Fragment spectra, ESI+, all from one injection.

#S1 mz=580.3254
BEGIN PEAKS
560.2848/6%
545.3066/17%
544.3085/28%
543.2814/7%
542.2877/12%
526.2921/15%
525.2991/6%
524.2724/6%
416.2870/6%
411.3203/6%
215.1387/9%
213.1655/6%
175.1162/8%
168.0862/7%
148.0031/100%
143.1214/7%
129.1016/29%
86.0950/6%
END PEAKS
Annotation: Likely formula C29H51NO7S ([M+Na]+, ion C29H51NNaO7S+). Elutes at 4.9 min.
Peaks: m/z 86.0950 C5H12N+; m/z 168.0862 C5H14NO5+; m/z 213.1655 C13H25S+; m/z 215.1387 C13H20NaO+; m/z 411.3203 C26H44NaO2+ (loss of C3H7NO5S)

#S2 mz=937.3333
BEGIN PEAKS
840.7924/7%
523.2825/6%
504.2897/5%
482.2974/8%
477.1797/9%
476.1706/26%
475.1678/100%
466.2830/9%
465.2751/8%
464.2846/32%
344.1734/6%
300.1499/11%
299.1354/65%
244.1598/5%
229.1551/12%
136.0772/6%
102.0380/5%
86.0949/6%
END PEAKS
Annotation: [M+H]+ of C45H52N4O18; a weak lead is Bilirubin diglucuronide, C=CC1=C(C)C(=Cc2[nH]c(Cc3[nH]c(C=C4NC(=O)C(C)=C4C=C)c(C)c3CCC(=O)OC3OC(C(=O)O)C(O)C(O)C3O)c(CCC(=O)OC3OC(C(=O)O)C(O)C(O)C3O)c2C)NC1=O or something close to it. Elutes at 5.0 min.
Candidates for C45H52N4O18 [M+H]+, with the chance of each: 23% Bilirubin diglucuronide, C=CC1=C(C)C(=Cc2[nH]c(Cc3[nH]c(C=C4NC(=O)C(C)=C4C=C)c(C)c3CCC(=O)OC3OC(C(=O)O)C(O)C(O)C3O)c(CCC(=O)OC3OC(C(=O)O)C(O)C(O)C3O)c2C)NC1=O; 77% none of these
Peaks: m/z 86.0949 C5H12N+; m/z 229.1551 C11H21N2O3+; m/z 300.1499 C20H18N3+; m/z 344.1734 C22H22N3O+; m/z 466.2830 C31H36N3O+

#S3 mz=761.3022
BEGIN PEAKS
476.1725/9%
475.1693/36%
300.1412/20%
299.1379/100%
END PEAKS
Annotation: [M+H]+ of C39H44N4O12; a weak lead is Bilirubin glucuronide, C=CC1=C(C)C(=Cc2[nH]c(Cc3[nH]c(C=C4NC(=O)C(C)=C4C=C)c(C)c3CCC(=O)O)c(CCC(=O)OC3OC(C(=O)O)C(O)C(O)C3O)c2C)NC1=O or something close to it. Elutes at 5.7 min.
Candidates for C39H44N4O12 [M+H]+, with the chance of each: 23% Bilirubin glucuronide, C=CC1=C(C)C(=Cc2[nH]c(Cc3[nH]c(C=C4NC(=O)C(C)=C4C=C)c(C)c3CCC(=O)O)c(CCC(=O)OC3OC(C(=O)O)C(O)C(O)C3O)c2C)NC1=O; 21% mono(glucosyluronic acid)bilirubin, C=CC1=C(C)C(=Cc2[nH]c(Cc3[nH]c(C=C4NC(=O)C(C)=C4C=C)c(C)c3CCC(=O)OC3OC(C(=O)O)C(O)C(O)C3O)c(CCC(=O)O)c2C)NC1=O; 3% C=CC1=C(C)C(=Cc2[nH]c(Cc3[nH]c(C=C4NC(=O)C(C)=C4C=C)c(C)c3CCC(=O)O)c(CCC(=O)OC3C(O)C(O)OC(C(=O)O)C3O)c2C)NC1=O; 3% C=CC1=C(C)C(=Cc2[nH]c(Cc3[nH]c(C=C4NC(=O)C(C)=C4C=C)c(C)c3CCC(=O)O)c(CCC(=O)OC3C(O)OC(C(=O)O)C(O)C3O)c2C)NC1=O; 50% none of these
Peaks: m/z 299.1379 C17H19N2O3+

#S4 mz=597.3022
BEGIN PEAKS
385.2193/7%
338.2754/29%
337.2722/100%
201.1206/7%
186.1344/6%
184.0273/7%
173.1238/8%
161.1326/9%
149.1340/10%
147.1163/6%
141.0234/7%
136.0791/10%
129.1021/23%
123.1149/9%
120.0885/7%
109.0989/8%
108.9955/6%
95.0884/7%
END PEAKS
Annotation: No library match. No formula scored well. Fragments with one fitting formula: 161.1326 C12H17+, 147.1163 C11H15+. Elutes at 6.1 min.

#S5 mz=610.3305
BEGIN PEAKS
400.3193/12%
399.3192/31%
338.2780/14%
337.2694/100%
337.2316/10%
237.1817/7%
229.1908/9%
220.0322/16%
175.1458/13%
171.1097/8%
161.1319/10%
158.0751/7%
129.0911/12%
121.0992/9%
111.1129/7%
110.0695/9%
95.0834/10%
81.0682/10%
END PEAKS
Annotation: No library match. No formula scored well. Fragments with one fitting formula: 161.1319 C12H17+. Elutes at 6.2 min.

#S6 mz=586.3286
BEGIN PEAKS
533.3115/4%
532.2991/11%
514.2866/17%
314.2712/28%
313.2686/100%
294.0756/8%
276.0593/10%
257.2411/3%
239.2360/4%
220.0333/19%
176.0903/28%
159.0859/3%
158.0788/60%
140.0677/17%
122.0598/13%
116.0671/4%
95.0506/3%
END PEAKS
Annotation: Likely formula C26H52NO11P ([M+H]+, ion C26H53NO11P+). Elutes at 6.5 min.

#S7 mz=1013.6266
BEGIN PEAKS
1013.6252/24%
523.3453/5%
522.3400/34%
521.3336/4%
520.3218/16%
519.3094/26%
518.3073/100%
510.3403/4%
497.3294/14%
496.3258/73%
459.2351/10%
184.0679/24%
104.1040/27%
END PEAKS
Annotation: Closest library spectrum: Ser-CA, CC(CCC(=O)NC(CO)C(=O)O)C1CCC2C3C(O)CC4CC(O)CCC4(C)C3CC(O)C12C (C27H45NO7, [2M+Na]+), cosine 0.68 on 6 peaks; too weak to name it. No formula scored well. Elutes at 6.7 min.

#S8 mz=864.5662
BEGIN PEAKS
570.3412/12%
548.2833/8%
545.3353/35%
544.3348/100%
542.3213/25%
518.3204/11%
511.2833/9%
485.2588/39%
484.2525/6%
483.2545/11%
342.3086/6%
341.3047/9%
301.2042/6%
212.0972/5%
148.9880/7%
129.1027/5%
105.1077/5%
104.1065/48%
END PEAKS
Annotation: Ion formula probably C48H83NO10P+. A better scan would help confirm this. Elutes at 7.0 min.
Peaks: m/z 104.1065 C5H14NO+; m/z 341.3047 C21H41O3+; m/z 511.2833 C27H44O7P+; m/z 518.3204 C26H49NO7P+; m/z 542.3213 C28H49NO7P+

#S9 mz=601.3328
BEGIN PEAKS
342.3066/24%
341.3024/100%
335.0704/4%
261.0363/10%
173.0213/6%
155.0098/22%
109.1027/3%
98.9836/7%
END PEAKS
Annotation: Probably LPI 18:0, C27H53O12P, as [M+H]+. Elutes at 7.0 min.
Peaks: m/z 98.9836 H4O4P+; m/z 155.0098 C3H8O5P+; m/z 261.0363 C6H14O9P+; m/z 335.0704 C9H20O11P+; m/z 341.3024 C21H41O3+

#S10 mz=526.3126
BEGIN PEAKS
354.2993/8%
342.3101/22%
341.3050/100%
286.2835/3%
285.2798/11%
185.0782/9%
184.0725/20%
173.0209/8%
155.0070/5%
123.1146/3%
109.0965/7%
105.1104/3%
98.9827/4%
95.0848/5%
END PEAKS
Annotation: Tentatively the lipid LPS 18:0 (C24H48NO9P, [M+H]+). Elutes at 7.0 min.
Peaks: m/z 95.0848 C7H11+; m/z 173.0209 C3H10O6P+; m/z 184.0725 C5H15NO4P+; m/z 285.2798 C18H37O2+; m/z 341.3050 C21H41O3+ (loss of C3H8NO6P); m/z 354.2993 C21H40NO3+ (loss of C3H9O6P)

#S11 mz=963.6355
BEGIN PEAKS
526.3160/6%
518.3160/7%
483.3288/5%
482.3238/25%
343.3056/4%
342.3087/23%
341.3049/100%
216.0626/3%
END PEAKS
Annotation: Ion formula probably C46H97N2O14P2+. Elutes at 7.1 min.

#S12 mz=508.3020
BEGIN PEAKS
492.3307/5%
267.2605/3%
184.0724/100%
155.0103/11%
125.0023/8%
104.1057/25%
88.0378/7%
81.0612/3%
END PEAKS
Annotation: Likely formula C24H46NO8P ([M+H]+, ion C24H47NO8P+). Elutes at 7.1 min.
Peaks: m/z 88.0378 C3H6NO2+; m/z 104.1057 C5H14NO+; m/z 155.0103 C3H8O5P+; m/z 184.0724 C5H15NO4P+

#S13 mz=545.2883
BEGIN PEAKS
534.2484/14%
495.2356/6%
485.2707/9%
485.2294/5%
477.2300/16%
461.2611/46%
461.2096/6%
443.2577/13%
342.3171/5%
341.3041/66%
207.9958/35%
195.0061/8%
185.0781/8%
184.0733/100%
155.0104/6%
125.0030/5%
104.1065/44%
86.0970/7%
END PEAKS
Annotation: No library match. No formula scored well. Fragments with one fitting formula: 104.1065 C5H14NO+, 86.0970 C5H12N+. Commonly read as 104.1065 (choline), though other structures fit. Elutes at 7.2 min.

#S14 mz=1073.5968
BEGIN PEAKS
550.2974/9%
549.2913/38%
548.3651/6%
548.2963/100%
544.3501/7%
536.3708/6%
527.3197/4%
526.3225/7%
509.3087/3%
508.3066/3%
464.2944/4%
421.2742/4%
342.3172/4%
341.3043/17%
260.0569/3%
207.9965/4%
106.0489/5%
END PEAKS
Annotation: Ion formula probably C48H96N2NaO18P2+. Much of the strong signal is not assigned to this ion. Elutes at 7.2 min.

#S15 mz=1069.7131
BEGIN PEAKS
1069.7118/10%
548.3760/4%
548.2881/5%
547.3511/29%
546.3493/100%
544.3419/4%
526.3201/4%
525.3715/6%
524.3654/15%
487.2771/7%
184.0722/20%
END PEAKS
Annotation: Ion formula probably C52H108N2NaO14P2+. Much of the strong signal is not assigned to this ion. Elutes at 7.3 min.

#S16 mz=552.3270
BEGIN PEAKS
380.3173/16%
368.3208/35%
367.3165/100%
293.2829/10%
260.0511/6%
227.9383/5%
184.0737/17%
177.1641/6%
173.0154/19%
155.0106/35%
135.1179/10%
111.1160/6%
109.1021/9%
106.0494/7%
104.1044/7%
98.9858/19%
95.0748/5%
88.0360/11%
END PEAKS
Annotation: Tentatively the lipid LPS 20:1 (C26H50NO9P, [M+H]+). Elutes at 7.3 min.
Peaks: m/z 106.0494 C3H8NO3+; m/z 109.1021 C8H13+; m/z 111.1160 C8H15+; m/z 135.1179 C10H15+; m/z 155.0106 C3H8O5P+; m/z 177.1641 C13H21+; m/z 293.2829 C20H37O+; m/z 367.3165 C23H43O3+ (loss of C3H8NO6P); m/z 380.3173 C23H42NO3+ (loss of C3H9O6P)

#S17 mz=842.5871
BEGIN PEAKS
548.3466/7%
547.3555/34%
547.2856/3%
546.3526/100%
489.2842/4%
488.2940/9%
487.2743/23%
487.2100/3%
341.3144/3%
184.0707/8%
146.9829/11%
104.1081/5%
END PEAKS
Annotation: Ion formula probably C46H85NO10P+. A better scan would help confirm this. Elutes at 7.3 min.
Peaks: m/z 104.1081 C5H14NO+; m/z 146.9829 C4H4O4P+; m/z 488.2940 C21H47NO9P+; m/z 546.3526 C28H53NO7P+

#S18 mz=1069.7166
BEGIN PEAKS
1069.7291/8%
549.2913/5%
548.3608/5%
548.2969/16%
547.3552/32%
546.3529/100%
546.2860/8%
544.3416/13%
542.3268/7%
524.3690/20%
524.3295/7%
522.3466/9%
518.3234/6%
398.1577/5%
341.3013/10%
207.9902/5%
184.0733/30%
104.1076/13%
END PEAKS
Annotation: Ion formula probably C52H108N2NaO14P2+. Another ion of the same compound would help confirm this. Much of the strong signal is not assigned to this ion. Elutes at 7.3 min.

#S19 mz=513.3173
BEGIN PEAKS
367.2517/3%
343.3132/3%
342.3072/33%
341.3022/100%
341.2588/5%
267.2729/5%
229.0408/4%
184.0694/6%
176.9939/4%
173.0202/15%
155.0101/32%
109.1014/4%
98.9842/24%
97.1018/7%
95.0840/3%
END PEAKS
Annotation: Probably LPG 18:0, C24H49O9P, as [M+H]+. Elutes at 7.5 min.
Peaks: m/z 97.1018 C7H13+; m/z 98.9842 H4O4P+; m/z 109.1014 C8H13+; m/z 155.0101 C3H8O5P+; m/z 173.0202 C3H10O6P+; m/z 176.9939 C5H6O5P+; m/z 341.3022 C21H41O3+ (loss of C3H9O6P)

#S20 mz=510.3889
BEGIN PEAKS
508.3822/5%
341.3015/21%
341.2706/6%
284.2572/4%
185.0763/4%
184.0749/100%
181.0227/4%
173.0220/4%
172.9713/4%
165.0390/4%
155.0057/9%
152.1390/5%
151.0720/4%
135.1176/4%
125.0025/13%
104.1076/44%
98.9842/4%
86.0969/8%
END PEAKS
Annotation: Composition C26H57NO6P+; not identified further. Elutes at 7.7 min.

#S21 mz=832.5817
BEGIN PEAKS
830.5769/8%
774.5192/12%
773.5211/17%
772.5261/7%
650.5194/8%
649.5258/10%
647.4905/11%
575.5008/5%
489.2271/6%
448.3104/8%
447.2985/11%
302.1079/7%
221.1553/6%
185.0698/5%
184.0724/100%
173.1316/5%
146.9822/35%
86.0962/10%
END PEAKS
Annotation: Probably PC 40:7, C48H82NO8P, as [M+H]+. A better scan would help confirm this. Elutes at 8.5 min.
Peaks: m/z 86.0962 C5H12N+; m/z 173.1316 C13H17+; m/z 184.0724 C5H15NO4P+; m/z 447.2985 C27H44O3P+; m/z 575.5008 C37H67O4+; m/z 772.5261 C45H75NO7P+ (loss of C3H8O)

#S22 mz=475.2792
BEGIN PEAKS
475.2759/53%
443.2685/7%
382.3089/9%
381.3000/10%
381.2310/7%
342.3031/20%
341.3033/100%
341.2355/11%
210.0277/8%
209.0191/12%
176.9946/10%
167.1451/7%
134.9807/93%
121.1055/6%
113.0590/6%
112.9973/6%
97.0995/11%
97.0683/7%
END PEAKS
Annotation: [M+Na]+ of C22H45O7P; a weak lead is CCCCCCCCCCCCCCCCCC(=O)OCC(O)COP(=O)(O)OC or something close to it. Elutes at 8.7 min.
Candidates for C22H45O7P [M+Na]+, with the chance of each: 56% CCCCCCCCCCCCCCCCCC(=O)OCC(O)COP(=O)(O)OC; 4% CCCCCCCCCCCCCCCCCC(=O)OC(CO)COP(=O)(O)OC (in silico); 40% none of these
Peaks: m/z 97.0995 C7H13+; m/z 113.0590 C6H9O2+; m/z 134.9807 CH5NaO4P+; m/z 341.3033 C21H41O3+ (loss of CH4NaO4P); m/z 475.2759 C22H45NaO7P+ (precursor)

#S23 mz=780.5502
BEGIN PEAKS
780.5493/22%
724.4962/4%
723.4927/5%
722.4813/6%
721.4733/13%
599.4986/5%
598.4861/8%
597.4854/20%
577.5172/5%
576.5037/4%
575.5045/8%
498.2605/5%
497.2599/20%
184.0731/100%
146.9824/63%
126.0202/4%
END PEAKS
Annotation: Ion formula probably C42H80NNaO8P+. Likely class: Glycerophospholipids. Elutes at 8.8 min.
Peaks: m/z 497.2599 C24H43NaO7P+; m/z 721.4733 C39H71NaO8P+ (loss of C3H9N); m/z 723.4927 C39H73NaO8P+ (loss of C3H7N); m/z 780.5493 C42H80NNaO8P+ (precursor)

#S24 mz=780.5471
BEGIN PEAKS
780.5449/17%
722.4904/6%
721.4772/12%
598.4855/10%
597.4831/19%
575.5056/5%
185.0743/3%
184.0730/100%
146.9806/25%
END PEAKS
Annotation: Ion formula probably C42H80NNaO8P+. Elutes at 9.3 min.
Peaks: m/z 146.9806 C2H5NaO4P+; m/z 721.4772 C39H71NaO8P+ (loss of C3H9N); m/z 780.5449 C42H80NNaO8P+ (precursor)

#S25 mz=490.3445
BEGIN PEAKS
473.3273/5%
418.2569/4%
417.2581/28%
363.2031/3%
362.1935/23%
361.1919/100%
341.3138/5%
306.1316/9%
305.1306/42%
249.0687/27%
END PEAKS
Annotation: Ion formula probably C29H49NO3P+. Elutes at 9.5 min.
Candidates for C29H45O3P [M+NH4]+, with the chance of each: 24% CC(C)(C)c1ccc(OP(C)(=O)Oc2ccc(C(C)(C)C)cc2C(C)(C)C)c(C(C)(C)C)c1; 7% bis(2,4-ditert-butylphenyl) methyl phosphite, COP(Oc1ccc(C(C)(C)C)cc1C(C)(C)C)Oc1ccc(C(C)(C)C)cc1C(C)(C)C; 69% none of these
Peaks: m/z 305.1306 C17H22O3P+ (loss of C12H27N); m/z 361.1919 C21H30O3P+ (loss of C8H19N)

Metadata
Sample origin: Mus musculus
Mass spectrometer: maXis
Study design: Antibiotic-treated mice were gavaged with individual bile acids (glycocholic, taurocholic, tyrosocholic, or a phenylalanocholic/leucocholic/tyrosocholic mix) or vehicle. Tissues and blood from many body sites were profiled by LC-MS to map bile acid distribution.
Extract: methanol-water (7:3)
Health: healthy
Background: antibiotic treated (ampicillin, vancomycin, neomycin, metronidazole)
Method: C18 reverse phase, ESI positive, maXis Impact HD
Material: duodenum
Treatment: vehicle gavage
Dataset: Antibiotic Mice All Tissue
